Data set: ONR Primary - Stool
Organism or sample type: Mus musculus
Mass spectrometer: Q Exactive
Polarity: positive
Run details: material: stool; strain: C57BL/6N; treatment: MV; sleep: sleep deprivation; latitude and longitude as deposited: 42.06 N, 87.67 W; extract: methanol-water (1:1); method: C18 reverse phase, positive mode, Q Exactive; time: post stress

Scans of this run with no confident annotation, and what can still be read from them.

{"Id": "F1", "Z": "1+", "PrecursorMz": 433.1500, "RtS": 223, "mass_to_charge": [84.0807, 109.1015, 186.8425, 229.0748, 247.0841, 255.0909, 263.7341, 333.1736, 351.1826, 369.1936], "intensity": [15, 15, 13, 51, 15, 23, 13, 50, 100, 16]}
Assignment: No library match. No formula scored well. Small ions: 109.1015 C8H13+, 84.0807 C5H10N+.

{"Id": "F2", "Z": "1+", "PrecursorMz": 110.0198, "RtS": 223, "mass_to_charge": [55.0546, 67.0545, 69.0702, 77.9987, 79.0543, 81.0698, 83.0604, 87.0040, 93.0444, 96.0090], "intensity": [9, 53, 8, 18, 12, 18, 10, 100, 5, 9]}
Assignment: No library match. No formula scored well.

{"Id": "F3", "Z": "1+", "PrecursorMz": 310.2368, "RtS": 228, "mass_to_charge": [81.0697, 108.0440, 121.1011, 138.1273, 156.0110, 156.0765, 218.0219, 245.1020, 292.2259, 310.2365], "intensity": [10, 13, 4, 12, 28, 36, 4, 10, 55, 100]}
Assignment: Ion formula probably C18H32NO3+. Another ion of the same compound would help confirm this. (p = 0.52).
Peak formulas, by exact mass: 81.0697 = C6H9+ | 108.0440 = C6H6NO+ | 121.1011 = C9H13+ | 138.1273 = C9H16N+ | 292.2259 = C18H30NO2+ (loss of H2O) | 310.2365 = C18H32NO3+ precursor

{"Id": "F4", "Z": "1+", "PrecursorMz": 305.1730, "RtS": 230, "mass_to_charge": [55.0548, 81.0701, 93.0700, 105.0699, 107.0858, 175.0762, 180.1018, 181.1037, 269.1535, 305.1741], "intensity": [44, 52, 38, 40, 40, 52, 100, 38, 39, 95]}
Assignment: Ion formula C18H25O4+; adduct and structure open. This scan alone may not settle the call. (p = 0.91).
Peak formulas, by exact mass: 55.0548 = C4H7+ | 81.0701 = C6H9+ | 93.0700 = C7H9+ | 105.0699 = C8H9+ | 107.0858 = C8H11+ | 269.1535 = C18H21O2+ (loss of 2 H2O) | 305.1741 = C18H25O4+ precursor

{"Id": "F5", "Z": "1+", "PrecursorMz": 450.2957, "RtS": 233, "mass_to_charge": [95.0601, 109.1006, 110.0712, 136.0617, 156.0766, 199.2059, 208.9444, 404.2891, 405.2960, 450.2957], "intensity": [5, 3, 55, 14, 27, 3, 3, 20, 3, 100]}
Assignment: Likely formula C24H39N3O5 ([M+H]+, ion C24H40N3O5+). Class: Carboxylic acids and derivatives. This scan alone may not settle the call. (p = 0.73).
Peak formulas, by exact mass: 95.0601 = C5H7N2+ | 109.1006 = C8H13+ | 110.0712 = C5H8N3+ | 156.0766 = C6H10N3O2+ | 199.2059 = C13H27O+ | 404.2891 = C23H38N3O3+ (loss of CH2O2) | 450.2957 = C24H40N3O5+ precursor

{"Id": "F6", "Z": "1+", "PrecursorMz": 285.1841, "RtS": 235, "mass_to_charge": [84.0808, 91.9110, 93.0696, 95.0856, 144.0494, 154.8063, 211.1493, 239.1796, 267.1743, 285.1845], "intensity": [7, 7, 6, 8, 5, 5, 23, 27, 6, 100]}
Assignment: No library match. No formula scored well. Precursor loses H2O to 267.1743, CH2O2 to 239.1796. Small ions: 95.0856 C7H11+, 93.0696 C7H9+, 84.0808 C5H10N+.

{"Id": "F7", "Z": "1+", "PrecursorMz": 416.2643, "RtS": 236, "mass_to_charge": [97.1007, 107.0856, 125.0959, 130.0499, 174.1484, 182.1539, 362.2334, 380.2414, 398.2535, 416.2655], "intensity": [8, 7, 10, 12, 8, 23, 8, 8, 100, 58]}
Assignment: Ion formula probably C21H38NO7+. (p = 0.50).
Peak formulas, by exact mass: 97.1007 = C7H13+ | 107.0856 = C8H11+ | 125.0959 = C8H13O+ | 130.0499 = C5H8NO3+ | 174.1484 = C9H20NO2+ | 182.1539 = C11H20NO+ | 362.2334 = C21H32NO4+ (loss of 3 H2O) | 380.2414 = C21H34NO5+ (loss of 2 H2O) | 398.2535 = C21H36NO6+ (loss of H2O) | 416.2655 = C21H38NO7+ precursor

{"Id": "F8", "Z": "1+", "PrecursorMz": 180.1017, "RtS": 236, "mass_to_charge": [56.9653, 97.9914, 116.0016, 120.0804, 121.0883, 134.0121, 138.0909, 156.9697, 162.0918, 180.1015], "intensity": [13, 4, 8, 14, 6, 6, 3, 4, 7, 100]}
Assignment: Ion formula C10H14NO2+; adduct and structure open.

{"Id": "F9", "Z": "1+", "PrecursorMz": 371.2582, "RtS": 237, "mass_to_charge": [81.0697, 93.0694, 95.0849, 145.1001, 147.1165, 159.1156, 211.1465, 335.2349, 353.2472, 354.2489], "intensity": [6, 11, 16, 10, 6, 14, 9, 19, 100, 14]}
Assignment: Likely formula C24H38O5 ([M+H-2H2O]+, ion C24H35O3+). (p = 0.77).
Peak formulas, by exact mass: 81.0697 = C6H9+ | 93.0694 = C7H9+ | 95.0849 = C7H11+ | 145.1001 = C11H13+ | 147.1165 = C11H15+ | 353.2472 = C24H33O2+ (loss of H2O)
Possible structures for C24H38O5 [M+H-2H2O]+ (probability): 0.12 CC(CCC(=O)O)C1CCC2C3C(=CC(O)C12C)C1(C)CCC(O)CC1CC3O | 0.10 CC(CCC(=O)O)C1CCC2C3C(=O)C(O)C4CC(O)CCC4(C)C3CCC12C | 0.03 CC(CCC(=O)O)C1CCC2C3C(O)C=C4CC(O)CCC4(C)C3C(O)CC12C | 0.75 none of these

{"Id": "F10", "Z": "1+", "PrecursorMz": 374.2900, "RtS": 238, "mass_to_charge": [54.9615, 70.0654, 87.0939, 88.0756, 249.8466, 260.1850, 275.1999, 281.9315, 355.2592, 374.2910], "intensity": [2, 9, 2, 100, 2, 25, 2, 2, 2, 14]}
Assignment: Likely formula C20H39NO5 ([M+H]+, ion C20H40NO5+). This scan alone may not settle the call. (p = 0.77).
Peak formulas, by exact mass: 70.0654 = C4H8N+ | 88.0756 = C4H10NO+ | 260.1850 = C13H26NO4+ | 374.2910 = C20H40NO5+ precursor

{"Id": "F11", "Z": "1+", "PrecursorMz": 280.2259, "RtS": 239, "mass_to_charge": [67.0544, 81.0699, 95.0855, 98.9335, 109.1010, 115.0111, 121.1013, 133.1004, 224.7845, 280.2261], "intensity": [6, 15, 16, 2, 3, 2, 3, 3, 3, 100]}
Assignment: Ion formula C17H30NO2+; adduct and structure open. This scan alone may not settle the call. (p = 0.90).
Peak formulas, by exact mass: 67.0544 = C5H7+ | 81.0699 = C6H9+ | 95.0855 = C7H11+ | 109.1010 = C8H13+ | 121.1013 = C9H13+ | 133.1004 = C10H13+ | 280.2261 = C17H30NO2+ precursor

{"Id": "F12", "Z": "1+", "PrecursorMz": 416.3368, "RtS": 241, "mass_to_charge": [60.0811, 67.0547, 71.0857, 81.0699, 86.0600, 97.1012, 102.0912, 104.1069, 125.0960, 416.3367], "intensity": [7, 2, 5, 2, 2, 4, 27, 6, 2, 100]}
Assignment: Ion formula probably C23H46NO5+. (p = 0.85).
Peak formulas, by exact mass: 60.0811 = C3H10N+ | 67.0547 = C5H7+ | 71.0857 = C5H11+ | 81.0699 = C6H9+ | 86.0600 = C4H8NO+ | 97.1012 = C7H13+ | 102.0912 = C5H12NO+ | 104.1069 = C5H14NO+ | 125.0960 = C8H13O+ | 416.3367 = C23H46NO5+ precursor

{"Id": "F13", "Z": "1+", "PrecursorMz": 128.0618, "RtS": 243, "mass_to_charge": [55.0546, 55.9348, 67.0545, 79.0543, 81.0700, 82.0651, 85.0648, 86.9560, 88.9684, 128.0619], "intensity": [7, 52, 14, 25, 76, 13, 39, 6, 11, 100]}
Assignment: Likely inorganic or metal-containing ion. This scan alone may not settle the call. (p = 0.78)

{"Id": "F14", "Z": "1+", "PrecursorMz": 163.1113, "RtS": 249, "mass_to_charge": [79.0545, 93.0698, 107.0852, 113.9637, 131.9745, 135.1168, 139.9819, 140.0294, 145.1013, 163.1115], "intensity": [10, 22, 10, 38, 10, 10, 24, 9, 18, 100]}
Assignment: Ion formula C11H15O+; adduct and structure open. (p = 1.00).
Peak formulas, by exact mass: 79.0545 = C6H7+ (loss of C5H8O) | 93.0698 = C7H9+ (loss of C4H6O) | 107.0852 = C8H11+ (loss of C3H4O) | 135.1168 = C10H15+ (loss of CO) | 145.1013 = C11H13+ (loss of H2O) | 163.1115 = C11H15O+ precursor

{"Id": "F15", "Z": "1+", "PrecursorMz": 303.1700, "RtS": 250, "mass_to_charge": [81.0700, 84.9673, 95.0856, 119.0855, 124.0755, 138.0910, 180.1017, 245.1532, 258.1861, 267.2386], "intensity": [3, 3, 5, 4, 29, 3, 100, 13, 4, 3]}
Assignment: Ion formula probably C17H23N2O3+. (p = 0.53).
Peak formulas, by exact mass: 95.0856 = C7H11+ | 124.0755 = C7H10NO+ | 180.1017 = C10H14NO2+ | 245.1532 = C16H21O2+ (loss of CH2N2O)

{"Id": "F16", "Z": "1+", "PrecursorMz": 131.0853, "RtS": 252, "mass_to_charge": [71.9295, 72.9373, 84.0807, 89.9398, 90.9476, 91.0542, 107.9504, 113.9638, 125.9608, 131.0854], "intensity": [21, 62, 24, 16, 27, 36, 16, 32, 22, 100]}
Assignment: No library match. No formula scored well. Small ions: 91.0542 C7H7+.

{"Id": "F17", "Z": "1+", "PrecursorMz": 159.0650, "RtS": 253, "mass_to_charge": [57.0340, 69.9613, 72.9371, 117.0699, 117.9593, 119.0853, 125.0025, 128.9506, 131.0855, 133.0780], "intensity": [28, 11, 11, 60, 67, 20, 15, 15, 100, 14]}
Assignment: Ion formula probably C7H11O4+. This scan alone may not settle the call.

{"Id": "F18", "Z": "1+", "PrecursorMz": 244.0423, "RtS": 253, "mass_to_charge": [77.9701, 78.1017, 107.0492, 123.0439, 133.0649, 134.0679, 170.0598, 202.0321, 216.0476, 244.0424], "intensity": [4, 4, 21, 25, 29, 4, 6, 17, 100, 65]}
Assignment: Ion formula probably C13H10NO2S+. (p = 0.78).
Peak formulas, by exact mass: 107.0492 = C7H7O+ | 123.0439 = C7H7O2+ | 170.0598 = C11H8NO+ (loss of C2H2OS) | 202.0321 = C11H8NOS+ (loss of C2H2O) | 216.0476 = C12H10NOS+ (loss of CO) | 244.0424 = C13H10NO2S+ precursor

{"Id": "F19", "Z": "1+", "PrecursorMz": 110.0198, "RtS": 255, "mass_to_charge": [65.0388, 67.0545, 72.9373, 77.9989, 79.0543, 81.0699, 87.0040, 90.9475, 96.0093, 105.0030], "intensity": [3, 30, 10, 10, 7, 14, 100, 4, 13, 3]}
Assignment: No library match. No formula scored well.

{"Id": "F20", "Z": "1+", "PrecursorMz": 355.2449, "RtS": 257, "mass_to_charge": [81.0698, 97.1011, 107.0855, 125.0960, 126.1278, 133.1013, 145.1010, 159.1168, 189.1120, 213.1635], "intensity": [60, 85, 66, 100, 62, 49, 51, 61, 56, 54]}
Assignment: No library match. No formula scored well. Small ions: 159.1168 C12H15+, 145.1010 C11H13+, 133.1013 C10H13+, 126.1278 C8H16N+, 125.0960 C8H13O+, 107.0855 C8H11+, 97.1011 C7H13+, 81.0698 C6H9+.

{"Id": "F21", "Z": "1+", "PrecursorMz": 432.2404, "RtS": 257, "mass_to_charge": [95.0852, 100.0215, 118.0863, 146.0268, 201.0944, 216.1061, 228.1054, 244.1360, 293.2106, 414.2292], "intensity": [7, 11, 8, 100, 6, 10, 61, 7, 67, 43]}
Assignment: Ion formula probably C21H38NO6S+. This scan alone may not settle the call. (p = 0.72).
Peak formulas, by exact mass: 95.0852 = C7H11+ | 100.0215 = C4H6NS+ | 118.0863 = C5H12NO2+ | 146.0268 = C5H8NO2S+ | 201.0944 = C10H17O2S+ | 228.1054 = C11H18NO2S+ | 244.1360 = C12H22NO2S+ | 293.2106 = C18H29O3+ | 414.2292 = C21H36NO5S+ (loss of H2O)

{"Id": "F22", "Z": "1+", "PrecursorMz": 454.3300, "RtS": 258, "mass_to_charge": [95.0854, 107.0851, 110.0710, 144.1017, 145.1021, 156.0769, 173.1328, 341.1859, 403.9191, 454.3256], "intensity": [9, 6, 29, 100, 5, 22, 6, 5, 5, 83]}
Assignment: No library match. Formula candidates: C29H44NO3+, score 0.39. Small ions: 173.1328 C13H17+, 144.1017 C7H14NO2+, 110.0710 C5H8N3+, 107.0851 C8H11+, 95.0854 C7H11+.

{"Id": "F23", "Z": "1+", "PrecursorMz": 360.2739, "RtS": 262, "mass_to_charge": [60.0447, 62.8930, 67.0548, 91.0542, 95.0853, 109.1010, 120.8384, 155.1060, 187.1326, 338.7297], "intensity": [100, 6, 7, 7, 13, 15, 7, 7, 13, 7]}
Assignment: Likely formula C19H37NO5 ([M+H]+, ion C19H38NO5+). (p = 0.74).
Peak formulas, by exact mass: 60.0447 = C2H6NO+ | 67.0548 = C5H7+ | 91.0542 = C7H7+ | 95.0853 = C7H11+ | 109.1010 = C8H13+ | 155.1060 = C9H15O2+ | 187.1326 = C10H19O3+

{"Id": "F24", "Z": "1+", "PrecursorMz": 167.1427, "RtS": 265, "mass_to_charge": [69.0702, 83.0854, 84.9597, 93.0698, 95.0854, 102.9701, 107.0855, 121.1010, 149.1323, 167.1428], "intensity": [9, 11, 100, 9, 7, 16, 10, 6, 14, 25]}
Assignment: Ion formula C11H19O+; adduct and structure open. Much of the strong signal is not assigned to this ion.

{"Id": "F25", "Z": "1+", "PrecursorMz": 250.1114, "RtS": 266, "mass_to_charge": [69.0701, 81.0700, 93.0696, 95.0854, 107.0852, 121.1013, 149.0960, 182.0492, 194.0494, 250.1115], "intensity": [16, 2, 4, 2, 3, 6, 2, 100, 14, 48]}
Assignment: Tentatively N-(3-methylbut-2-enyl)-2-methylsulfanyl-7H-purin-6-amine, CSc1nc(NCC=C(C)C)c2[nH]cnc2n1 (C11H15N5S, [M+H]+). (p = 0.51).
Peak formulas, by exact mass: 69.0701 = C5H9+ | 93.0696 = C7H9+ | 182.0492 = C6H8N5S+ (loss of C5H8) | 194.0494 = C7H8N5S+ (loss of C4H8) | 250.1115 = C11H16N5S+ precursor
Possible structures for C11H15N5S [M+H]+ (probability): 0.51 N-(3-methylbut-2-enyl)-2-methylsulfanyl-7H-purin-6-amine, CSc1nc(NCC=C(C)C)c2[nH]cnc2n1 | 0.49 none of these

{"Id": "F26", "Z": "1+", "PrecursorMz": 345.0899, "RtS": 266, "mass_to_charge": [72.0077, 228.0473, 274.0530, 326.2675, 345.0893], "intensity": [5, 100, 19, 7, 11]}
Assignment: Likely formula C17H16N2O4S ([M+H]+, ion C17H17N2O4S+). This scan alone may not settle the call. (p = 0.75).
Peak formulas, by exact mass: 72.0077 = C2H2NO2+ | 228.0473 = C13H10NOS+ | 274.0530 = C14H12NO3S+ (loss of C3H5NO) | 345.0893 = C17H17N2O4S+ precursor

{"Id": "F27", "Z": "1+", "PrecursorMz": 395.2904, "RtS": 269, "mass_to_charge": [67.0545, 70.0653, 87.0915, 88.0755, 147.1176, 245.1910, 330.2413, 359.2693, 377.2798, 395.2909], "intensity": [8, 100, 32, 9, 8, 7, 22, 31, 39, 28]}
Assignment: Likely formula C22H38N2O4 ([M+H]+, ion C22H39N2O4+). (p = 0.82).
Peak formulas, by exact mass: 67.0545 = C5H7+ | 70.0653 = C4H8N+ | 87.0915 = C4H11N2+ | 88.0755 = C4H10NO+ | 147.1176 = C11H15+ | 330.2413 = C21H32NO2+ (loss of CH7NO2) | 359.2693 = C22H35N2O2+ (loss of 2 H2O) | 377.2798 = C22H37N2O3+ (loss of H2O) | 395.2909 = C22H39N2O4+ precursor

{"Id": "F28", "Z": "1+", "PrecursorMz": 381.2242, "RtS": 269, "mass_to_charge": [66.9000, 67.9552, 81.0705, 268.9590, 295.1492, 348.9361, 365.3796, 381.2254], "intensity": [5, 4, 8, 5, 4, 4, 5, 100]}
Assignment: Ion formula probably C19H34NaO6+. Another ion of the same compound would help confirm this.

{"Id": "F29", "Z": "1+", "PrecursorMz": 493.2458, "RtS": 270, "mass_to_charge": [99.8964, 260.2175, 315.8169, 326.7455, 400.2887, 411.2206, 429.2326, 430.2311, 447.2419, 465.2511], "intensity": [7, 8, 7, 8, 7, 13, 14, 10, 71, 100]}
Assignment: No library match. Formula candidates: C32H33N2O3+, score 0.19. Precursor loses CO to 465.2511, CH2O2 to 447.2419.

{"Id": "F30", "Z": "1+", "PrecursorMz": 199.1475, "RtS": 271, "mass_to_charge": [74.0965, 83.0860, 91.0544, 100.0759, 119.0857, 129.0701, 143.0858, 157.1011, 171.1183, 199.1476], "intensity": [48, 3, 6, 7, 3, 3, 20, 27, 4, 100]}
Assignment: Ion formula probably C15H19+.

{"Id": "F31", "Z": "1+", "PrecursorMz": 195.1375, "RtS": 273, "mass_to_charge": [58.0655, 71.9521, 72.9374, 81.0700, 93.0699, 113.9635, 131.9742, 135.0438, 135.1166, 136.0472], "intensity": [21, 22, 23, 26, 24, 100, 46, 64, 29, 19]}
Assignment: Likely formula C12H18O2 ([M+H]+, ion C12H19O2+). Much of the strong signal is not assigned to this ion.

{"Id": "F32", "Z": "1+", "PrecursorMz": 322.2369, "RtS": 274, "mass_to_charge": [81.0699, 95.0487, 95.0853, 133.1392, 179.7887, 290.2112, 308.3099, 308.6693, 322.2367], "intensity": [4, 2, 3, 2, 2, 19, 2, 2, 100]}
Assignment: Ion formula C19H32NO3+; adduct and structure open. This scan alone may not settle the call. (p = 0.92).
Peak formulas, by exact mass: 81.0699 = C6H9+ | 95.0487 = C6H7O+ | 95.0853 = C7H11+ | 290.2112 = C18H28NO2+ (loss of CH4O) | 322.2367 = C19H32NO3+ precursor
Possible structures for C19H28O3 [M+NH4]+ (probability): 0.15 7a hydroxy dhea, CC12CCC3C(C(O)C=C4CC(O)CCC43C)C1CCC2=O | 0.85 none of these

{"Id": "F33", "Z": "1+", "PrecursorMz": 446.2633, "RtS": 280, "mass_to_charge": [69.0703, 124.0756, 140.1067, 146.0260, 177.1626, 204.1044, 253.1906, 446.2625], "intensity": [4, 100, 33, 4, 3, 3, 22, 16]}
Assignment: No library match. No formula scored well. Small ions: 140.1067 C8H14NO+, 124.0756 C7H10NO+.

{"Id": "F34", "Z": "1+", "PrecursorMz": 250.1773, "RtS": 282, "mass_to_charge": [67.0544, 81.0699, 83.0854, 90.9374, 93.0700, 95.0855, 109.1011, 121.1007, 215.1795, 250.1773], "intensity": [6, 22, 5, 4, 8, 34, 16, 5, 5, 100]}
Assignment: Likely formula C13H25NO2 ([M+Na]+, ion C13H25NNaO2+). Another ion of the same compound would help confirm this. (p = 0.80).
Peak formulas, by exact mass: 67.0544 = C5H7+ | 81.0699 = C6H9+ | 83.0854 = C6H11+ | 93.0700 = C7H9+ | 95.0855 = C7H11+ | 109.1011 = C8H13+ | 121.1007 = C9H13+ | 250.1773 = C13H25NNaO2+ precursor
